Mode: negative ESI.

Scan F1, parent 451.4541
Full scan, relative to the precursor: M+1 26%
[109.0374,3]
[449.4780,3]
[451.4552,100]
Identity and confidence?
Best ion formula, uncertain: C30H59O2-. This scan alone may not settle the call. RT 380 s. Energy setting: 20.

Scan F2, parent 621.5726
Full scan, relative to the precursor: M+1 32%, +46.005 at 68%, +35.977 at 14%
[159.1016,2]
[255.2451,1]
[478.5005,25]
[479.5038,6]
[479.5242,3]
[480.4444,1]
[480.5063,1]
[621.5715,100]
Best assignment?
Formula candidates: C42H73N2O- (71% of fragment height). RT 383 s. Energy setting: 20.

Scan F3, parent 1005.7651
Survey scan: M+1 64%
[157.0149,2]
[255.2312,51] <C16H31O2->
[256.2397,7]
[279.2333,5] <C18H31O2->
[280.2325,3]
[487.2838,2]
[731.5333,2]
[743.5244,2] <C41H75O11->
[749.5253,8] <C43H73O10->
[750.5312,2]
[751.5422,2]
[1005.7582,100] <C59H105O12- (precursor)>
Identity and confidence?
Best ion formula, uncertain: C59H105O12-. Confidence 0.69. RT 384 s. Energy setting: 20.
Ranked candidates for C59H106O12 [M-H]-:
CCCCCC=CCC=CCCCCCCCC(=O)OCC(COC1OC(C(=O)O)C(O)C(O)C1OC(=O)CCCCCCCCCCCCCCC)OC(=O)CCCCCCCCCCCCCCC: 0.30
CCCCCC=CCC=CCCCCCCCC(=O)OC1C(OCC(COC(=O)CCCCCCCCCCCCCCC)OC(=O)CCCCCCCCCCCCCCC)OC(C(=O)O)C(O)C1O: 0.14
none of these: 0.56

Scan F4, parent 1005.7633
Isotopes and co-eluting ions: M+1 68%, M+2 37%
[113.0192,5]
[255.2317,57] <C16H31O2->
[256.2311,11]
[279.2341,13] <C18H31O2->
[487.2840,2]
[743.5297,10] <C41H75O11->
[749.5135,16] <C43H73O10->
[749.5602,2]
[749.9251,2]
[750.5287,8]
[767.5368,5]
[1003.7354,2]
[1005.7535,100] <C59H105O12- (precursor)>
Identity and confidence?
Best ion formula, uncertain: C59H105O12-. Confidence 0.69. RT 385 s. Energy setting: 20.
Ranked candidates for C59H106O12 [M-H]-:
CCCCCC=CCC=CCCCCCCCC(=O)OCC(COC1OC(C(=O)O)C(O)C(O)C1OC(=O)CCCCCCCCCCCCCCC)OC(=O)CCCCCCCCCCCCCCC: 0.30
CCCCCC=CCC=CCCCCCCCC(=O)OC1C(OCC(COC(=O)CCCCCCCCCCCCCCC)OC(=O)CCCCCCCCCCCCCCC)OC(C(=O)O)C(O)C1O: 0.14
none of these: 0.56

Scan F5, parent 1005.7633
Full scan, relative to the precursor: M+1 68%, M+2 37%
[133.0176,1]
[175.0233,1]
[255.2321,37] <C16H31O2->
[256.2444,3]
[279.2428,11]
[367.2404,2] <C28H31->
[487.2852,2] <C32H39O4->
[736.7263,2]
[744.5305,3]
[749.5214,14] <C43H73O10->
[750.5227,6]
[750.6895,2]
[767.5403,2]
[1005.7603,100] <C59H105O12- (precursor)>
Annotation?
Best ion formula, uncertain: C59H105O12-. Confidence 0.69. RT 386 s. Energy setting: 20.

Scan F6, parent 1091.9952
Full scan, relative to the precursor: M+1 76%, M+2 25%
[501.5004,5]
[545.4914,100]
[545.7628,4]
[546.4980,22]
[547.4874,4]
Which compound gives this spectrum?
Composition C72H131O6-; not identified further. Another ion of the same compound would help confirm this. Much of the strong signal is not assigned to this ion. RT 394 s. Energy setting: 20.

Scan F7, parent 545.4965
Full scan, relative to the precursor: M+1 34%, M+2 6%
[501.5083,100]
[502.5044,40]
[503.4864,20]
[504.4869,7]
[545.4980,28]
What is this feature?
Likely formula C36H66O3 ([M-H]-, ion C36H65O3-). RT 401 s. Energy setting: 20.

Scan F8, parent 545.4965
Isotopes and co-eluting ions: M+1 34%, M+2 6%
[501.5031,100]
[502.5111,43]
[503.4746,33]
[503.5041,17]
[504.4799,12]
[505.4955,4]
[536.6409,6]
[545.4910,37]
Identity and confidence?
Likely formula C36H66O3 ([M-H]-, ion C36H65O3-). RT 401 s. Energy setting: 20.

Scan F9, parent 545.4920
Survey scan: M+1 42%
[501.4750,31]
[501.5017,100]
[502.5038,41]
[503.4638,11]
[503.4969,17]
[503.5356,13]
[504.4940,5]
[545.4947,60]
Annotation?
Likely formula C36H66O3 ([M-H]-, ion C36H65O3-). RT 401 s. Energy setting: 20.

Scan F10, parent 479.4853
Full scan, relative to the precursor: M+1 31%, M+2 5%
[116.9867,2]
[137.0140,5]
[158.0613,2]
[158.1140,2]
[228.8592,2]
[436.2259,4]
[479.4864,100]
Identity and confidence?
Best ion formula, uncertain: C32H63O2-. This scan alone may not settle the call. RT 411 s. Energy setting: 20.

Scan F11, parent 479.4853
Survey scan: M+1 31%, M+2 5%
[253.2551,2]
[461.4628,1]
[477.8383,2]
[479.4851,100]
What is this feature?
Best ion formula, uncertain: C32H63O2-. This scan alone may not settle the call. RT 411 s. Energy setting: 20.

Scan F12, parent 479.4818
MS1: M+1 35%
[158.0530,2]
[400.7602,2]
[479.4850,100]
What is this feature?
Best ion formula, uncertain: C32H63O2-. This scan alone may not settle the call. RT 412 s. Energy setting: 20.

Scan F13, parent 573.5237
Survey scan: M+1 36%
[529.5335,100] <C37H69O- loss of CO2>
[529.6369,3]
[530.5369,44]
[531.5126,20] <C36H67O2- loss of C2H2O>
[531.5524,7]
[532.5178,4]
[533.5206,6]
[573.5231,38] <C38H69O3- (precursor)>
Best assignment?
Likely formula C38H70O3 ([M-H]-, ion C38H69O3-). Class: Pyrans. Confidence 0.87. RT 422 s. Energy setting: 20.
Ranked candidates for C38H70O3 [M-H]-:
CCCCCCCCCCCCCCCCCCCCCCCCCCCCCCCCCc1cc(O)cc(=O)o1 (in silico): 0.13
none of these: 0.87

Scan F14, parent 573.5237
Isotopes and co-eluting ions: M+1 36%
[513.4264,4]
[529.5319,100] <C37H69O- loss of CO2>
[530.5408,45]
[530.6554,3]
[531.5091,35] <C36H67O2- loss of C2H2O>
[531.5609,5]
[532.5284,10]
[573.5200,66] <C38H69O3- (precursor)>
What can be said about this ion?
Likely formula C38H70O3 ([M-H]-, ion C38H69O3-). Confidence 0.84. RT 422 s. Energy setting: 20.
Ranked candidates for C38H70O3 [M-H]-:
CCCCCCCCCCCCCCCCCCCCCCCCCCCCCCCCCc1cc(O)cc(=O)o1 (in silico): 0.13
none of these: 0.87

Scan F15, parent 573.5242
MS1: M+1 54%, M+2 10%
[529.5343,100] <C37H69O- loss of CO2>
[530.5399,27]
[531.5251,23]
[532.5184,6]
[573.5184,31] <C38H69O3- (precursor)>
Annotation?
Likely formula C38H70O3 ([M-H]-, ion C38H69O3-). Confidence 0.88. RT 423 s. Energy setting: 20.
Ranked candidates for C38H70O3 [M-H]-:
CCCCCCCCCCCCCCCCCCCCCCCCCCCCCCCCCc1cc(O)cc(=O)o1 (in silico): 0.13
none of these: 0.87

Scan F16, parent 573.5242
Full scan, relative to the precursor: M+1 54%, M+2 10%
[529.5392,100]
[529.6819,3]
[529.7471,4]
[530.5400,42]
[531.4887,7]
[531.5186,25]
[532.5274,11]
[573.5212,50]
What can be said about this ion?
Composition C38H69O3-; not identified further. This scan alone may not settle the call. RT 423 s. Energy setting: 20.

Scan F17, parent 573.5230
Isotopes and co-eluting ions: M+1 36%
[529.4028,4]
[529.5360,100] <C37H69O- loss of CO2>
[530.5362,42]
[531.5203,28]
[532.5184,10]
[573.5229,39] <C38H69O3- (precursor)>
What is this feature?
Likely formula C38H70O3 ([M-H]-, ion C38H69O3-). Class: Pyrans. Confidence 0.88. RT 423 s. Energy setting: 20.
Ranked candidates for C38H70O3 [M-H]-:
CCCCCCCCCCCCCCCCCCCCCCCCCCCCCCCCCc1cc(O)cc(=O)o1 (in silico): 0.13
none of these: 0.87

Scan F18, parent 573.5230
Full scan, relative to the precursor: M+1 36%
[529.5355,100] <C37H69O- loss of CO2>
[530.5350,48]
[531.5193,27]
[532.5079,6]
[532.5370,6]
[573.5213,62] <C38H69O3- (precursor)>
What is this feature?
Likely formula C38H70O3 ([M-H]-, ion C38H69O3-). Class: Pyrans. Confidence 0.87. RT 423 s. Energy setting: 20.
Ranked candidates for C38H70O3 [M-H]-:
CCCCCCCCCCCCCCCCCCCCCCCCCCCCCCCCCc1cc(O)cc(=O)o1 (in silico): 0.13
none of these: 0.87

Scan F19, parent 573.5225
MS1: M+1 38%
[529.5352,100] <C37H69O- loss of CO2>
[530.5389,38]
[531.5188,25]
[532.5173,5]
[573.5233,41] <C38H69O3- (precursor)>
What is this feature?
Likely formula C38H70O3 ([M-H]-, ion C38H69O3-). Confidence 0.88. RT 424 s. Energy setting: 20.
Ranked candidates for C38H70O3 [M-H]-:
CCCCCCCCCCCCCCCCCCCCCCCCCCCCCCCCCc1cc(O)cc(=O)o1 (in silico): 0.13
none of these: 0.87

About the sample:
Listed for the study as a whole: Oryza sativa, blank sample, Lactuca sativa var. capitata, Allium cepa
Mass spectrometer: Waters Xevo G2 Q-Tof
This injection: tissue: leaf, stem; growth med: soil (promix and vermiculite); organism: Arctium lappa; cultivar: Yanagawarisou
Title: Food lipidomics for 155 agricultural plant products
